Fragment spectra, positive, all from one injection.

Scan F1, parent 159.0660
Major [40-100%]: 159.0663 [precursor], 71.0609
Moderate [10-40%]: 132.0555 [C7H6N3+ loss of HCN], 118.0400 [C6H4N3+ loss of C2H3N], 113.0711, 105.0449 [C6H5N2+ loss of C2H2N2], 91.0294 [C5H3N2+ loss of C3H4N2], 77.0139 [C4HN2+ loss of C4H6N2], 66.0344 [C4H4N+ loss of C4H3N3]
Minor [0-10%]: 136.0503, 119.0478, 78.0343 [C5H4N+ loss of C3H3N3], 67.0296 [C3H3N2+ loss of C5H4N2], 64.0187 [C4H2N+ loss of C4H5N3]
Identity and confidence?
The ion is C8H7N4+. It comes off at 20.7 min.

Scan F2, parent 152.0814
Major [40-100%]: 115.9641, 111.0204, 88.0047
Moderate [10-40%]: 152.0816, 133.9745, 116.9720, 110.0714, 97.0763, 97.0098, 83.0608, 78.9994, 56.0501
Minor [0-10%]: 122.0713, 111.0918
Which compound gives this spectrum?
The ion is C7H10N3O+. Another ion of the same compound would help confirm this. It comes off at 20.8 min.

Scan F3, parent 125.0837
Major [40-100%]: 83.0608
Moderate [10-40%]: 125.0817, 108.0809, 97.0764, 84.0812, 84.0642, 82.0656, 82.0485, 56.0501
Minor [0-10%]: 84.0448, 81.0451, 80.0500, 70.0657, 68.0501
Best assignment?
By mass alone: 108.0809 C7H10N+, 97.0764 C5H9N2+, 84.0812 C5H10N+, 84.0448 C4H6NO+, 83.0608 C4H7N2+, 82.0656 C5H8N+, 81.0451 C4H5N2+, 80.0500 C5H6N+, 70.0657 C4H8N+, 68.0501 C4H6N+, 56.0501 C3H6N+. It comes off at 20.7 min.

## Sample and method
Sample origin: Arabidopsis thaliana
Acquired on: Q Exactive
Sample: material: leaves; setting: ambient light; treatment: wounding; method: C18 reverse phase, positive ESI, Q Exactive; time: 1 h after wounding; extract: methanol-water (1:1); genotype: wild type (Col)
Title: Athaliana WT mutant 0-6h positive mode
